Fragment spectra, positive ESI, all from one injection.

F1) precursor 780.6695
250.238   42, 264.246   625, 354.352   35, 588.558   48 "C35H74NO5+", 600.548   1000 "C40H72O3+•", 602.599   160, 618.565   303 "C36H76NO6+", 737.596   38, 745.620   38
Result: Likely formula C47H91NO8 ([M+H-H2O]+, ion C47H90NO7+). Class: Sphingolipids. A better scan would help confirm this. Observed at 1438 s.

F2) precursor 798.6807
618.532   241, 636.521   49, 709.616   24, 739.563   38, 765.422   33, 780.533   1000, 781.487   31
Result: Composition C47H92NO8+; not identified further. A better scan would help confirm this. Observed at 1439 s.

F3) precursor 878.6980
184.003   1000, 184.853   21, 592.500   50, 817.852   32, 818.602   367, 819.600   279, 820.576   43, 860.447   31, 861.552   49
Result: A weak lead: PC O-44:5, C52H96NO7P, [M+H]+. A better scan would help confirm this. Observed at 1442 s.

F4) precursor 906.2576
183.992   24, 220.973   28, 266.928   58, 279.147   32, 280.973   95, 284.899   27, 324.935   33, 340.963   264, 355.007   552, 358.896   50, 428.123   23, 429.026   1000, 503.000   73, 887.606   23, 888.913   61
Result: Reads as siloxane background ion. A better scan would help confirm this. Observed at 1442 s.

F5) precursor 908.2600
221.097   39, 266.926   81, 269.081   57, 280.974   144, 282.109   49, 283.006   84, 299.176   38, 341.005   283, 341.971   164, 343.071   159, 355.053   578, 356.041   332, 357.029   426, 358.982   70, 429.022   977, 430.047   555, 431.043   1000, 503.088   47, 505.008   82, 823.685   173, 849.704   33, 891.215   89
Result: Reads as siloxane background ion. A better scan would help confirm this. Observed at 1444 s.

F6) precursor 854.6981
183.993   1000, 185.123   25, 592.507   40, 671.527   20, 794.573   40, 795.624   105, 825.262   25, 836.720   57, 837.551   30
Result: Ion formula probably C50H97NO7P+. A better scan would help confirm this. Observed at 1445 s.

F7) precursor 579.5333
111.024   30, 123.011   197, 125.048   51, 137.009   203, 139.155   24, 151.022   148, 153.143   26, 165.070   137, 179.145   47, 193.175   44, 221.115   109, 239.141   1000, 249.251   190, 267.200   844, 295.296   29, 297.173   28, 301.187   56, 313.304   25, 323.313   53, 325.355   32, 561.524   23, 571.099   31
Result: Composition C37H71O4+; not identified further. A better scan would help confirm this. Observed at 1446 s.

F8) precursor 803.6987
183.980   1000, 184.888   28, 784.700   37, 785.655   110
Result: Ion formula probably C46H96N2O6P+. Observed at 1447 s.

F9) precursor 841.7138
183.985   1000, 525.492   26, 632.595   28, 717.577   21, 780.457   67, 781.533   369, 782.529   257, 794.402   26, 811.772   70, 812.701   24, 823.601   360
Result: Composition C49H98N2O6P+; not identified further. A better scan would help confirm this. Some main peaks are unassigned, so the spectrum may be mixed. Observed at 1450 s.

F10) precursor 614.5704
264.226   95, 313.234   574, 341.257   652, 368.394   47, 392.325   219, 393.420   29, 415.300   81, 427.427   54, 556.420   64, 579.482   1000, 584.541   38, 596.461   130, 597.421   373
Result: Ion formula probably C37H76NO5+. A better scan would help confirm this. Observed at 1450 s.

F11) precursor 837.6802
146.982   109 "C2H5NaO4P+", 614.624   24, 632.634   26, 654.616   1000, 778.608   471 "C44H86NNaO6P+ (loss of C3H9N)", 837.682   41 "C47H95N2NaO6P+ (precursor)"
Result: Probably SM 42:1;O2, C47H95N2O6P, as [M+Na]+. Observed at 1452 s.

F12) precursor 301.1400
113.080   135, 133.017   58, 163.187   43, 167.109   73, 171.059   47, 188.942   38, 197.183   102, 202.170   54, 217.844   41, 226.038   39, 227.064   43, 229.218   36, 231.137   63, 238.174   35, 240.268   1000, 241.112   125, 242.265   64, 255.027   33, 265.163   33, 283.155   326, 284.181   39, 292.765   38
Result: Ion formula probably C16H22NaO4+. Observed at 1457 s.

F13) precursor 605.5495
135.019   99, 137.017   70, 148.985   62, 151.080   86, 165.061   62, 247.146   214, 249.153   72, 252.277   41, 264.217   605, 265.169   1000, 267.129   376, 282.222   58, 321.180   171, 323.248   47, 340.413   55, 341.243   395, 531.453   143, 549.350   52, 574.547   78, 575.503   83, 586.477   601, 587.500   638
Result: Composition C39H73O4+; not identified further. A better scan would help confirm this. Some main peaks are unassigned, so the spectrum may be mixed. Observed at 1458 s.

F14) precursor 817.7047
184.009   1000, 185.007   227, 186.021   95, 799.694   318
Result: Ion formula probably C47H96N2O6P+. What was isolated is the M+2 isotope of that ion. Observed at 1460 s.

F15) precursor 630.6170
252.269   125 "C17H34N+", 264.269   1000 "C18H34N+", 282.279   201 "C18H36NO+"
Result: A weak lead: Cer 42:2;O2, C42H81NO3, [M+H-H2O]+. Observed at 1463 s.

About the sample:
Mass spectrometer: LTQ Velos ETD
Sample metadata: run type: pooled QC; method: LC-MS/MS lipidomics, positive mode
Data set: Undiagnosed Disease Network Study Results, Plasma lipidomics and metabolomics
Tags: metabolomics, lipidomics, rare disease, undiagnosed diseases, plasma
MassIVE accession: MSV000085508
